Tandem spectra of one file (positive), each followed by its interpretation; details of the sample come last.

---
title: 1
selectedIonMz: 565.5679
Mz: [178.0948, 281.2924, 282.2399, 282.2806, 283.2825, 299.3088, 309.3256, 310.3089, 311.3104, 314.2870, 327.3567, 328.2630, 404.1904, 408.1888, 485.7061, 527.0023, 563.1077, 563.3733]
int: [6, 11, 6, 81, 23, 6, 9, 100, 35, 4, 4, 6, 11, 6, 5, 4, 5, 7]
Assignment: Likely N-[2-(hexadecanoylamino)ethyl]octadecanamide, CCCCCCCCCCCCCCCCCC(=O)NCCNC(=O)CCCCCCCCCCCCCCC or a close isomer (C36H72N2O2, [M+H]+). This scan alone may not settle the call. Retention 11.5 min.
Annotated peaks: 282.2806 = C18H36NO+ | 309.3256 = C20H41N2+ | 310.3089 = C20H40NO+
Ranked candidates for C36H72N2O2 [M+H]+: N-[2-(hexadecanoylamino)ethyl]octadecanamide, CCCCCCCCCCCCCCCCCC(=O)NCCNC(=O)CCCCCCCCCCCCCCC (74%) | not listed (26%)

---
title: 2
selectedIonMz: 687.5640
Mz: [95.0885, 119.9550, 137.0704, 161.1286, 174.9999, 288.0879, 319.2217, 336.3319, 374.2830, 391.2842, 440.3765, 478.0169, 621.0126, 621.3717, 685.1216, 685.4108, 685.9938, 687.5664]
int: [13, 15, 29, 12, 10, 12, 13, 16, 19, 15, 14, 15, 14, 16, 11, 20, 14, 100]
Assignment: Tentative composition C40H76N2NaO5+. Another ion of the same compound would help confirm this. Retention 11.5 min.

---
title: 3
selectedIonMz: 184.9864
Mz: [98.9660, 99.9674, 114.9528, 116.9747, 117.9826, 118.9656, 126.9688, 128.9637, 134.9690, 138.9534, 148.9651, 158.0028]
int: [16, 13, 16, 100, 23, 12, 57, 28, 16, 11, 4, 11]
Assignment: Likely inorganic or metal-containing ion. Retention 11.6 min.

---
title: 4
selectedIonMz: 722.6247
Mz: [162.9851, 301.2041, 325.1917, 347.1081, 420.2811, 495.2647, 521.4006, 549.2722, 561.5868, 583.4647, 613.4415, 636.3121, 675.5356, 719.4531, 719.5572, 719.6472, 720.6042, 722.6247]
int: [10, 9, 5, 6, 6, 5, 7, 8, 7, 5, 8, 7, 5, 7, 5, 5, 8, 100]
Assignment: Tentative composition C42H85NNaO6+. Another ion of the same compound would help confirm this. Retention 11.6 min.

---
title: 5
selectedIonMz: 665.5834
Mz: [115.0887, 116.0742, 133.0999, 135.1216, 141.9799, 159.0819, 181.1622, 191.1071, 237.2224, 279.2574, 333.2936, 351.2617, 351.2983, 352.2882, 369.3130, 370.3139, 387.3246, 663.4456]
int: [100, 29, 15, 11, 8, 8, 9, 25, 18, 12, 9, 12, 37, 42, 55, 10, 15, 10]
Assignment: Tentative composition C40H77N2O5+. Likely class: Carboxylic acids and derivatives. Retention 11.6 min.
Annotated peaks: 191.1071 = C12H15O2+ | 237.2224 = C16H29O+ | 351.2617 = C20H35N2O3+ | 351.2983 = C21H39N2O2+ | 352.2882 = C24H36N2+• | 369.3130 = C21H41N2O3+ | 387.3246 = C21H43N2O4+
Ranked candidates for C40H76N2O5 [M+H]+: CCCCCCCCCCCCCC(CC(=O)NC(CCCN)C(=O)O)OC(=O)CCCCCCCCCC1CC1CCCCCC (18%) | CCCCCCCCCC=CCCCCCCCC(=O)OC(CCCCCCCC)CCCCCCC(=O)NC(CCCN)C(=O)O (10%) | not listed (72%)

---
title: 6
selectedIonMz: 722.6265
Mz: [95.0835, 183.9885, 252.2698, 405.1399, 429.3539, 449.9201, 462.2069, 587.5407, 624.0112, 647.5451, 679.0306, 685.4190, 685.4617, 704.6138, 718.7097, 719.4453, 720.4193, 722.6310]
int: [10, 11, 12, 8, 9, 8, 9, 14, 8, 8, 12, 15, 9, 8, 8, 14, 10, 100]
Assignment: Tentative composition C42H85NNaO6+. Another ion of the same compound would help confirm this. Retention 11.6 min.

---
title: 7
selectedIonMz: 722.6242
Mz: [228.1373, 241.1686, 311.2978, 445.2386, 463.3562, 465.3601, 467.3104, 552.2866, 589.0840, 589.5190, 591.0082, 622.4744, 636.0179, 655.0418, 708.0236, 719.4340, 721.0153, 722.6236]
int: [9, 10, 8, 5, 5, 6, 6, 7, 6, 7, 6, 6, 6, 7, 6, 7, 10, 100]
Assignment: Tentative composition C42H85NNaO6+. Another ion of the same compound would help confirm this. Retention 11.6 min.

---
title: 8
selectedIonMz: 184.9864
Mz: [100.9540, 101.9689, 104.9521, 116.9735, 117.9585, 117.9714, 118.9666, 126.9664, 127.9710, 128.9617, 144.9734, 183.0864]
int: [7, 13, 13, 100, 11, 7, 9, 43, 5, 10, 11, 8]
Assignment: Likely inorganic or metal-containing ion. Retention 11.7 min.

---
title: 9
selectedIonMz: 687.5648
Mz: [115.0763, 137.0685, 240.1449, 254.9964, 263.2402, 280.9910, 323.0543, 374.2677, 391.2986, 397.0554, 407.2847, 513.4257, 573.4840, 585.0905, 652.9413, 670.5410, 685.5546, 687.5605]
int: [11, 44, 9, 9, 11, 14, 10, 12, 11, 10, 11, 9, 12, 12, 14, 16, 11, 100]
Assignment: Losses from the precursor: NH3 to 670.5410. Low-mass fragments fit 115.0763 C6H11O2+. Formula: undetermined. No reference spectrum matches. Retention 11.7 min.

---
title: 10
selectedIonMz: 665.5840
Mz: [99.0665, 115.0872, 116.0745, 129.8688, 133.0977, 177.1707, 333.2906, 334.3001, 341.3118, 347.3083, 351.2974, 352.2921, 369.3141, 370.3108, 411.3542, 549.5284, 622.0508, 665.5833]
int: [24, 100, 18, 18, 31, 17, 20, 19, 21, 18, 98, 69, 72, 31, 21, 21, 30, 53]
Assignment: Tentative composition C40H77N2O5+. Retention 12.1 min.

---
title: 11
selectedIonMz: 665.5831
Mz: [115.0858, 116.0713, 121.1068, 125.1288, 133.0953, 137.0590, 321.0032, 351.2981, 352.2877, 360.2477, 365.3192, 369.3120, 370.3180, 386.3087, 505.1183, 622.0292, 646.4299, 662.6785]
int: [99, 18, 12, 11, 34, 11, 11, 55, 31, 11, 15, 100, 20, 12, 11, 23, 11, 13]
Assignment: Tentative composition C40H77N2O5+. Retention 12.1 min.
Annotated peaks: 115.0858 = C5H11N2O+ | 116.0713 = C5H10NO2+ | 137.0590 = C8H9O2+ | 369.3120 = C21H41N2O3+
Ranked candidates for C40H76N2O5 [M+H]+: CCCCCCCCCC=CCCCCCCCC(=O)OC(CCCCCCCC)CCCCCCC(=O)NC(CCCN)C(=O)O (14%) | CCCCCCCCCCCCCC(CC(=O)NC(CCCN)C(=O)O)OC(=O)CCCCCCCCCC1CC1CCCCCC (12%) | CCCCCCC1CC1CCCCCCCCCC(=O)OCCCCCCCCCCCCCCCC(=O)NC(CCCN)C(=O)O (3%) | not listed (71%)

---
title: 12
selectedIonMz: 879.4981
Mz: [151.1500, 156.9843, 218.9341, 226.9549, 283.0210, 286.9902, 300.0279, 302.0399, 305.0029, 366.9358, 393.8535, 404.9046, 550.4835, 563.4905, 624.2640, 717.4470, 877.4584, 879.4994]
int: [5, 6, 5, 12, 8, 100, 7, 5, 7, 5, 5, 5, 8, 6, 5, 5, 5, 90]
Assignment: Tentative composition C45H77NaO13P+. Retention 12.2 min.
Annotated peaks: 226.9549 = C2H5NaO9P+ | 305.0029 = C8H11NaO9P+ | 717.4470 = C39H67NaO8P+ | 879.4994 = C45H77NaO13P+ precursor

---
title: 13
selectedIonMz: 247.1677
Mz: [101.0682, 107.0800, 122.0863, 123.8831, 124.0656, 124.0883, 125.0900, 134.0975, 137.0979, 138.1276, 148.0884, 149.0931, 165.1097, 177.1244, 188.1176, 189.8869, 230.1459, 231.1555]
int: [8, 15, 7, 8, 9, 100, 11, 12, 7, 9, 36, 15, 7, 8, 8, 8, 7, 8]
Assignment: Ion formula C16H23O2+; adduct and structure open. This scan alone may not settle the call. Retention 12.3 min.
Annotated peaks: 148.0884 = C10H12O+•

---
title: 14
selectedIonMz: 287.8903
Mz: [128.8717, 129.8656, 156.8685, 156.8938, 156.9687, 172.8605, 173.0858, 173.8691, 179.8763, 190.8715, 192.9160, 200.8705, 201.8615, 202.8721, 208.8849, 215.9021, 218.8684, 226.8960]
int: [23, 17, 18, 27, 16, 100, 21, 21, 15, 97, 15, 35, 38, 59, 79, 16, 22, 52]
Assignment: Tentative composition C4H5Cl2KNO5S+. This scan alone may not settle the call. Some main peaks are unassigned, so the spectrum may be mixed. Retention 12.5 min.

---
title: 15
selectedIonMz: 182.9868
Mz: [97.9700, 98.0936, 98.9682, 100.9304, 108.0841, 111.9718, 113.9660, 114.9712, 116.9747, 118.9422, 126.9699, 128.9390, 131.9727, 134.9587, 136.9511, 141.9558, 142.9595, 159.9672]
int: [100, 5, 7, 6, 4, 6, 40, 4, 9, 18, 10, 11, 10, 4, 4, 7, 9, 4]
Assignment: Likely inorganic or metal-containing ion. Retention 12.6 min.

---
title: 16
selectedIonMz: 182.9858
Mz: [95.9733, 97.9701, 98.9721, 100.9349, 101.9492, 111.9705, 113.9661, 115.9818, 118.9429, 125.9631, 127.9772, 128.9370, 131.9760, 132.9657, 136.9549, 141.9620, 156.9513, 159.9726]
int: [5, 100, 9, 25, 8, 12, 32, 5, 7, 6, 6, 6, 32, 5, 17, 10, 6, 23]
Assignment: Likely inorganic or metal-containing ion. Retention 12.9 min.

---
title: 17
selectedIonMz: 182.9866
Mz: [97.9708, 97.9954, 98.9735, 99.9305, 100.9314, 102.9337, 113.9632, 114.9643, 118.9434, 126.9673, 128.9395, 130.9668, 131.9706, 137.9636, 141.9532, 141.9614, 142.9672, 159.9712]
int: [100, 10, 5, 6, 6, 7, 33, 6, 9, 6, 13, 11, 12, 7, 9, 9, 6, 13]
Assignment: Likely inorganic or metal-containing ion. Retention 12.9 min.

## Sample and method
Organism or sample type: Trachymyrmex septentrionalis fungus garden (with Leucoagaricus fungus)
Mass spectrometer: maXis
Method: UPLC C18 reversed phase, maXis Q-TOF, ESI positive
Setting: North Carolina (colony collection site)
Material: fungus garden
Health: healthy
Latitude and longitude as deposited: 35.86 N, 78.76 W
Extract: dichloromethane-methanol 2:1
Data set: Fungus-growing T. septentrionalis Gardens Extracts LC-MS/MS
Accession: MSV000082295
